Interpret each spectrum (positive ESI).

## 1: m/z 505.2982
[95.0492,2] "C6H7O+" | [107.0855,3] "C8H11+" | [115.0390,4] "C5H7O3+" |
[119.0858,3] "C9H11+" | [123.0805,2] "C8H11O+" | [137.0595,2] "C8H9O2+" |
[433.2794,33] "C22H41O8+" | [447.2567,28] "C20H40NaO9+" | [447.3012,11] |
[505.2970,100] "C23H46NaO10+ precursor"
-> Best ion formula, uncertain: C23H46NaO10+. Another ion of the same compound would help confirm this. Observed at 449 s.

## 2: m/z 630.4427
[89.0599,9] "C4H9O2+" | [93.0699,7] "C7H9+" | [97.0650,10] "C6H9O+" |
[107.0857,7] "C8H11+" | [109.0649,13] "C7H9O+" | [121.1010,11] "C9H13+" |
[123.0417,11] | [123.0804,13] "C8H11O+" | [131.1067,9] "C7H15O2+" |
[199.1692,100] "C12H23O2+"
-> Best ion formula, uncertain: C30H64NO12+. Observed at 604 s.

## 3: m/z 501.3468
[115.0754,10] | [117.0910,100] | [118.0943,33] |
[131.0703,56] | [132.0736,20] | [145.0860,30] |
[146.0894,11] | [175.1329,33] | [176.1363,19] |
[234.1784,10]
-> Best ion formula, uncertain: C23H50NO10+. What was isolated is the M+1 isotope of that ion. Observed at 466 s.

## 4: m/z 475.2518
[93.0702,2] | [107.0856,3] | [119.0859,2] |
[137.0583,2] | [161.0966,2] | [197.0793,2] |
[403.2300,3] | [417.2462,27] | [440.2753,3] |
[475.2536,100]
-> By mass alone: 119.0859 C9H11+, 107.0856 C8H11+, 93.0702 C7H9+. No confident formula. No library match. Observed at 491 s.

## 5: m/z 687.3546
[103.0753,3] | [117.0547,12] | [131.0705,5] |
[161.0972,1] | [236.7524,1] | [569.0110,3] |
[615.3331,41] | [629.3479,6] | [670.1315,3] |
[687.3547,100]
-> By mass alone: 131.0705 C6H11O3+, 117.0547 C5H9O3+, 103.0753 C5H11O2+. Ranked ion formulas (unconfirmed): C29H55N2O16+ (70% of fragment height). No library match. Observed at 490 s.

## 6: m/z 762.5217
[89.0598,9] "C4H9O2+" | [101.0597,10] "C5H9O2+" | [103.0392,5] "C4H7O3+" |
[103.0754,35] "C5H11O2+" | [117.0547,72] "C5H9O3+" | [117.0912,5] "C6H13O2+" |
[131.0703,100] "C6H11O3+" | [147.1015,9] "C7H15O3+" | [161.1172,7] "C8H17O3+" |
[175.0968,9] "C8H15O4+"
-> Ion C36H76NO15+, likely [M+NH4]+ of C36H72O15; structure open. Class: Carboxylic acids and derivatives. Observed at 539 s.

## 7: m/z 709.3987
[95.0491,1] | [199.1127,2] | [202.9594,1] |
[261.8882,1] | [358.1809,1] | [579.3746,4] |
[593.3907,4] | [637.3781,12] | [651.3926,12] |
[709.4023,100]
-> By mass alone: 95.0491 C6H7O+. No confident formula. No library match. Observed at 496 s.

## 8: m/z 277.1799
[179.1067,12] "C11H15O2+" | [219.1382,2] | [235.1694,100] "C15H23O2+" |
[277.1800,85] "C17H25O3+ precursor"
-> Ion C17H25O3+, likely [M+H]+ of C17H24O3; structure open. Observed at 627 s.
Ranked candidates for C17H24O3 [M+H]+: (3,6-ditert-butyl-2-formylphenyl) acetate, CC(=O)Oc1c(C(C)(C)C)ccc(C(C)(C)C)c1C=O, p=0.09; (2,6-ditert-butyl-4-formylphenyl) acetate, CC(=O)Oc1c(C(C)(C)C)cc(C=O)cc1C(C)(C)C, p=0.04; CC(=O)OC=C1C=C(C(C)(C)C)C(=O)C(C(C)(C)C)=C1, p=0.03; something else, p=0.84

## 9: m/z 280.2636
[81.0702,89] "C6H9+" | [83.0858,54] "C6H11+" | [87.0442,94] |
[95.0857,100] "C7H11+" | [109.1014,78] "C8H13+" | [123.1171,37] "C9H15+" |
[133.1015,40] "C10H13+" | [245.2265,71] "C18H29+" | [263.2370,59] "C18H31O+" |
[280.2639,61] "C18H34NO+ precursor"
-> Probably FA 18:2 amide, C18H33NO, as [M+H]+. Observed at 630 s.

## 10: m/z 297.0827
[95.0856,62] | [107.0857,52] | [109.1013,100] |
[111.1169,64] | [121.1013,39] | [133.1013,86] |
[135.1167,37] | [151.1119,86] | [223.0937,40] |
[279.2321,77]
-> By mass alone: 95.0856 C7H11+. No confident formula. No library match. Observed at 632 s.

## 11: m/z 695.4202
[83.0492,1] "C5H7O+" | [93.0698,1] "C7H9+" | [123.0414,1] "C5H8NaO2+" |
[296.1390,1] | [312.9117,1] | [446.2074,1] |
[562.3713,1] | [623.3921,11] | [637.4151,12] |
[695.4166,100] "C32H64NaO14+ precursor"
-> Best ion formula, uncertain: C32H64NaO14+. This scan alone may not settle the call. Observed at 480 s.

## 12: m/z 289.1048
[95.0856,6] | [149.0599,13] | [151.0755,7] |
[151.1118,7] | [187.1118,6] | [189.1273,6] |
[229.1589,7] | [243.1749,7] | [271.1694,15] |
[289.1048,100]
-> By mass alone: 151.1118 C10H15O+, 151.0755 C9H11O2+, 95.0856 C7H11+. No confident formula. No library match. Observed at 564 s.

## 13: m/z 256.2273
[81.0701,19] "C6H9+" | [89.0598,100] | [95.0856,27] "C7H11+" |
[97.1011,23] "C7H13+" | [111.0443,40] "C6H7O2+" | [129.0643,18] |
[133.0860,65] | [137.0963,55] "C9H13O+" | [179.1068,23] |
[239.1484,62]
-> Ion C15H30NO2+, likely [M+NH4]+ of C15H26O2; structure open. Observed at 611 s.

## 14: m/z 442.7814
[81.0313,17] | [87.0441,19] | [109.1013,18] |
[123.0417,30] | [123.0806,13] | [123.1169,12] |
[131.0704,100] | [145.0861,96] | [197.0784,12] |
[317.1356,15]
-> By mass alone: 145.0861 C7H13O3+, 131.0704 C6H11O3+, 123.1169 C9H15+, 123.0806 C8H11O+, 109.1013 C8H13+, 87.0441 C4H7O2+. No confident formula. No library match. Observed at 630 s.

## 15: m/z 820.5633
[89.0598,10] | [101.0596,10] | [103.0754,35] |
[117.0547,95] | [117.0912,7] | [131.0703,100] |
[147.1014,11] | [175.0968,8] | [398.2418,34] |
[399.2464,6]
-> By mass alone: 147.1014 C7H15O3+, 131.0703 C6H11O3+, 117.0912 C6H13O2+, 117.0547 C5H9O3+, 103.0754 C5H11O2+, 101.0596 C5H9O2+, 89.0598 C4H9O2+. No confident formula. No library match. Observed at 566 s.

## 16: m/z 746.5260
[103.0754,19] "C5H11O2+" | [115.0755,2] | [117.0547,22] "C5H9O3+" |
[117.0910,10] "C6H13O2+" | [131.0703,100] "C6H11O3+" | [145.0861,3] |
[175.1332,4] | [189.1122,5] "C9H17O4+"
-> Ion C36H76NO14+, likely [M+NH4]+ of C36H72O14; structure open. Observed at 593 s.
Ranked candidates for C36H72O14 [M+NH4]+: CC(O)COC(C)COC(C)COC(C)COC(C)COC(C)COC(C)COC(C)COC(C)COC(C)COC(C)COC(C)C(=O)O (in silico), p=0.10; CC(O)COC(C)COC(C)COC(C)COC(C)COC(C)COC(C)COC(C)COC(C)COC(C)COC(C)COCCC(=O)O, p=0.05; something else, p=0.85

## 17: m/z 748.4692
[89.0598,17] "C4H9O2+" | [101.0598,6] "C5H9O2+" | [103.0390,7] "C4H7O3+" |
[103.0752,15] "C5H11O2+" | [117.0546,100] "C5H9O3+" | [131.0702,31] "C6H11O3+" |
[133.0858,9] "C6H13O3+" | [147.1013,9] "C7H15O3+" | [175.0972,6] "C8H15O4+" |
[229.1444,8] "C12H21O4+"
-> Best ion formula, uncertain: C34H70NO16+. Observed at 491 s.

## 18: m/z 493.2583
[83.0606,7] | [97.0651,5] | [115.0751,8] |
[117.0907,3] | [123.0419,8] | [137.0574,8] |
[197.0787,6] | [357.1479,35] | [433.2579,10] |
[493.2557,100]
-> Best ion formula, uncertain: C25H42KO7+. Another ion of the same compound would help confirm this. Observed at 646 s.

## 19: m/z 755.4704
[115.8853,4] | [123.0417,14] "C5H8NaO2+" | [137.0580,7] "C6H10NaO2+" |
[193.0484,4] | [197.0772,5] | [209.0778,5] "C9H14NaO4+" |
[237.1108,6] "C11H18NaO4+" | [263.0593,4] | [389.2303,100] "C21H34NaO5+" |
[634.0264,4]
-> Best ion formula, uncertain: C42H68NaO10+. Observed at 650 s.

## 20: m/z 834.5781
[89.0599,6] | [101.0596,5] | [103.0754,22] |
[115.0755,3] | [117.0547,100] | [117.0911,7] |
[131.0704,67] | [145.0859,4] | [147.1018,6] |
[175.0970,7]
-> By mass alone: 147.1018 C7H15O3+, 131.0704 C6H11O3+, 117.0911 C6H13O2+, 117.0547 C5H9O3+, 103.0754 C5H11O2+, 89.0599 C4H9O2+. No confident formula. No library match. Observed at 587 s.

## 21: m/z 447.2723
[95.0857,2] "C7H11+" | [97.0648,2] "C6H9O+" | [109.0649,2] "C7H9O+" |
[109.1011,3] "C8H13+" | [123.0418,4] "C5H8NaO2+" | [123.0802,3] "C8H11O+" |
[149.0234,3] "C8H5O3+" | [321.1310,3] "C15H22NaO6+" | [389.3025,6] |
[447.2723,100] "C24H40NaO6+ precursor"
-> Best ion formula, uncertain: C24H40NaO6+. Observed at 660 s.

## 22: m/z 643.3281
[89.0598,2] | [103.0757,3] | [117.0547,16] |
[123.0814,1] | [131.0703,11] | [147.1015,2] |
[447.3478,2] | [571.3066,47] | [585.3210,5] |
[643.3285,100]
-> By mass alone: 131.0703 C6H11O3+, 117.0547 C5H9O3+, 103.0757 C5H11O2+. No confident formula. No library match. Observed at 490 s.

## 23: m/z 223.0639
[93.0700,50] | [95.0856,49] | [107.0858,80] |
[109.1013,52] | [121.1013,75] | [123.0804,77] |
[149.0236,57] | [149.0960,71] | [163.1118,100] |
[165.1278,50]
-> By mass alone: 107.0858 C8H11+, 95.0856 C7H11+, 93.0700 C7H9+. No confident formula. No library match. Observed at 598 s.

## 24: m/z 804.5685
[103.0754,17] "C5H11O2+" | [115.0755,2] | [117.0547,18] "C5H9O3+" |
[117.0909,9] "C6H13O2+" | [131.0703,100] "C6H11O3+" | [145.0860,3] |
[175.1331,4] "C9H19O3+" | [189.1125,6] "C9H17O4+"
-> Ion C39H82NO15+, likely [M+NH4]+ of C39H78O15; structure open. Observed at 605 s.
Ranked candidates for C39H78O15 [M+NH4]+: CC(O)COC(C)COC(C)COC(C)COC(C)COC(C)COC(C)COC(C)COC(C)COC(C)COC(C)COC(C)COC(C)C(=O)O (in silico), p=0.07; CC(O)COC(C)COC(C)COC(C)COC(C)COC(C)COC(C)COC(C)COC(C)COC(C)COC(C)COC(C)COCCC(=O)O, p=0.06; something else, p=0.87

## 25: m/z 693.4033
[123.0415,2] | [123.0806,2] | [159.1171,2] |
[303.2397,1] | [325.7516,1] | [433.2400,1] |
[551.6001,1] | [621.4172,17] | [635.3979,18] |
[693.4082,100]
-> By mass alone: 159.1171 C12H15+, 123.0806 C8H11O+. No confident formula. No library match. Observed at 584 s.

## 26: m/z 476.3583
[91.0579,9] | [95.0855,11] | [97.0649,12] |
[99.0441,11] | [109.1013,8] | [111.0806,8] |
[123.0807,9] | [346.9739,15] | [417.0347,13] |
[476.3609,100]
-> By mass alone: 123.0807 C8H11O+, 111.0806 C7H11O+, 109.1013 C8H13+, 99.0441 C5H7O2+, 97.0649 C6H9O+, 95.0855 C7H11+. No confident formula. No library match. Observed at 612 s.

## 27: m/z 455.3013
[87.0442,4] | [117.0547,100] "C5H9O3+" | [121.0648,20] "C8H9O+" |
[123.0417,5] | [161.0811,5] "C7H13O4+" | [165.0912,11] "C10H13O2+" |
[209.0791,5] | [209.1169,4] | [233.1902,8] "C16H25O+" |
[277.2170,7] "C18H29O2+"
-> Best ion formula, uncertain: C25H43O7+. Another ion of the same compound would help confirm this. Observed at 646 s.

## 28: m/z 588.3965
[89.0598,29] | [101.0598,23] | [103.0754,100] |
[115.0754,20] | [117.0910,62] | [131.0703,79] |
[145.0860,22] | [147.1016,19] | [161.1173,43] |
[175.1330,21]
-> By mass alone: 161.1173 C8H17O3+, 147.1016 C7H15O3+, 145.0860 C7H13O3+, 131.0703 C6H11O3+, 117.0910 C6H13O2+, 115.0754 C6H11O2+, 103.0754 C5H11O2+, 101.0598 C5H9O2+, 89.0598 C4H9O2+. No confident formula. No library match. Observed at 466 s.

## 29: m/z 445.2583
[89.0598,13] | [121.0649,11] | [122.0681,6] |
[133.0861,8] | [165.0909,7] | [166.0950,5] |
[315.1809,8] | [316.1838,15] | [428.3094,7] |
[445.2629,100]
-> By mass alone: 133.0861 C6H13O3+, 121.0649 C8H9O+, 89.0598 C4H9O2+. No confident formula. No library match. Observed at 630 s.

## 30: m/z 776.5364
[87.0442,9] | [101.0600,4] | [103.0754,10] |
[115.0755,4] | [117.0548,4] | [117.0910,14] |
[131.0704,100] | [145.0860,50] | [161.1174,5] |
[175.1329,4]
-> By mass alone: 145.0860 C7H13O3+, 131.0704 C6H11O3+, 117.0910 C6H13O2+, 103.0754 C5H11O2+, 87.0442 C4H7O2+. No confident formula. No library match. Observed at 588 s.

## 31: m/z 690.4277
[89.0598,17] "C4H9O2+" | [101.0597,9] "C5H9O2+" | [103.0390,9] "C4H7O3+" |
[103.0753,13] "C5H11O2+" | [117.0546,100] "C5H9O3+" | [131.0703,28] "C6H11O3+" |
[133.0859,9] "C6H13O3+" | [147.0652,6] "C6H11O4+" | [147.1017,7] "C7H15O3+" |
[175.0959,5] "C8H15O4+"
-> Best ion formula, uncertain: C31H64NO15+. The call may need more than this one scan. Observed at 460 s.

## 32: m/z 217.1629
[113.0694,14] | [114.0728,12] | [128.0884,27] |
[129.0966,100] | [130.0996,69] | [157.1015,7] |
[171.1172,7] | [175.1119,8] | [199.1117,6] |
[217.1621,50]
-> Best ion formula, uncertain: C12H25OS+. The call may need more than this one scan. Some main peaks are unassigned, so the spectrum may be mixed. Observed at 541 s.

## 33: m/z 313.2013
[83.0856,24] "C6H11+" | [133.1014,26] "C10H13+" | [175.1120,26] |
[179.1069,38] "C11H15O2+" | [193.1223,48] "C12H17O2+" | [221.1171,58] |
[225.1109,26] | [239.1275,47] "C13H19O4+" | [249.1858,24] "C16H25O2+" |
[267.1960,100] "C16H27O3+"
-> Ion C17H29O5+, likely [M+H]+ of C17H28O5; structure open. Observed at 530 s.

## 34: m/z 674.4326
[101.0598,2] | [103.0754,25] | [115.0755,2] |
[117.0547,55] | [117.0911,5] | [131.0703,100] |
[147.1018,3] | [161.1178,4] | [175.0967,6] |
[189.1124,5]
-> Ranked ion formulas (unconfirmed): C31H64NO14+ (100% of fragment height). Top candidate: [M+NH4]+ of C31H60O14. Assuming C31H64NO14+: peaks explained: 189.1124 C9H17O4+, 175.0967 C8H15O4+, 131.0703 C6H11O3+, 117.0911 C6H13O2+, 117.0547 C5H9O3+, 103.0754 C5H11O2+. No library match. Observed at 528 s.

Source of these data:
Source given for the study: environmental samples
MS platform: Q Exactive
Study design: Marine dissolved organic matter was extracted from seawater at Ocean Station Papa during the EXPORTS 2018 cruise. Dark bioassay incubations were sampled at initial and stationary phases to track changes in organic matter composition and bacterioplankton. The design compares initial and final time points within incubation experiments.
Preparation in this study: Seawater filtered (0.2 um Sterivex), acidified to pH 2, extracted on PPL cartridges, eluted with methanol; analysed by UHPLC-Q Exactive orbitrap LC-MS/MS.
Setting: dark incubation experiment
Material: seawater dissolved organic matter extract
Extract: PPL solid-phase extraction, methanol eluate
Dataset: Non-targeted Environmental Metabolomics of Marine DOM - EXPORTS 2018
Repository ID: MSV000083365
